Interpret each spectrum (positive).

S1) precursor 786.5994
184.072 (22, C5H15NO4P+), 751.642 (1), 786.599 (100, precursor)
Interpretation: Tentative composition C44H85NO8P+. A better scan would help confirm this. (p = 0.75). RT = 10.0 min

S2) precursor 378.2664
55.056 (2), 55.064 (3), 83.086 (8, C6H11+), 100.112 (100, C6H14N+), 217.070 (2), 256.961 (18), 257.965 (26), 259.935 (3), 275.974 (5), 279.050 (2), 292.984 (4), 292.993 (2), 297.007 (7), 300.886 (3), 317.997 (3), 361.157 (6), 361.294 (2), 378.264 (24, precursor)
Interpretation: Likely formula C22H35NO4 ([M+H]+, ion C22H36NO4+). Likely class: Benzene and substituted derivatives. (p = 0.83). RT = 9.8 min

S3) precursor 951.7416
623.497 (1), 647.498 (1, C43H67O4+), 866.734 (1), 891.726 (1, C61H95O4+ (loss of C2H4O2)), 951.740 (100, precursor)
Interpretation: Tentative composition C63H99O6+. RT = 10.2 min

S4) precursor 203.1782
79.059 (7), 81.071 (3), 82.998 (7), 93.071 (5), 95.086 (12, C7H11+), 101.009 (5), 101.951 (3), 102.090 (3), 105.075 (5), 107.084 (7, C8H11+ (loss of C7H12)), 109.102 (5, C8H13+ (loss of C7H10)), 119.085 (9, C9H11+ (loss of C6H12)), 121.101 (11, C9H13+ (loss of C6H10)), 133.101 (7, C10H13+ (loss of C5H10)), 135.115 (7), 143.056 (7), 147.116 (16, C11H15+ (loss of C4H8)), 203.179 (100, precursor)
Interpretation: Likely formula C15H24O ([M+H-H2O]+, ion C15H23+). A better scan would help confirm this. (p = 0.88). RT = 10.7 min.
Candidates for C15H24O [M+H-H2O]+, with the chance of each: CC1CCCC2(C)CC=C(C(C)(C)O)C=C12: 0.07; Cyperol, C=C(C)C1CCC2(C)CCC(O)C(C)=C2C1: 0.03; none of these: 0.90

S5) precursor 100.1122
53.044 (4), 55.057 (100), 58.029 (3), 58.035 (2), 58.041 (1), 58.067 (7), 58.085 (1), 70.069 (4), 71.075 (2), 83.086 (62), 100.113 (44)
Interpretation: The ion is C6H14N+. RT = 11.6 min

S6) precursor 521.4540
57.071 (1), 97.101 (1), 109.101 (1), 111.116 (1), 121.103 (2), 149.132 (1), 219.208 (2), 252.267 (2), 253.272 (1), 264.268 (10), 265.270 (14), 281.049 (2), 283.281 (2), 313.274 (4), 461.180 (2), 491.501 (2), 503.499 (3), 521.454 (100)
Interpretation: Small ions: 149.132 C11H17+, 111.116 C8H15+, 109.101 C8H13+, 97.101 C7H13+. RT = 9.9 min

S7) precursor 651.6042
81.071 (2), 137.133 (2, C10H17+), 161.130 (1), 201.159 (1), 233.226 (1, C17H29+), 237.186 (1, C15H25O2+), 243.209 (1, C18H27+), 245.226 (1), 287.271 (1, C21H35+), 349.309 (4, C23H41O2+), 363.323 (26, C24H43O2+), 369.350 (14, C27H45+), 375.325 (6, C25H43O2+), 389.341 (2, C26H45O2+), 443.387 (2, C30H51O2+), 457.400 (1, C31H53O2+), 579.533 (3), 651.605 (100, precursor)
Interpretation: Tentatively the lipid CE 18:1 (C45H78O2, [M+H]+). (p = 0.58). RT = 10.9 min

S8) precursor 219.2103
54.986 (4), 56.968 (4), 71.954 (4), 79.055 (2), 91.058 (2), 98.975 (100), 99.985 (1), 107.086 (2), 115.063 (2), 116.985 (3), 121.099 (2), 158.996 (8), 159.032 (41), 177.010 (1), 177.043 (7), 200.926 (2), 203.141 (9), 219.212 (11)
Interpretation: Tentative composition C16H27+. A better scan would help confirm this. Much of the strong signal is not assigned to this ion. RT = 10.4 min

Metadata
Organism or sample type: Ovis aries
Material: plasma
Dose: none
Treatment: untreated control
Data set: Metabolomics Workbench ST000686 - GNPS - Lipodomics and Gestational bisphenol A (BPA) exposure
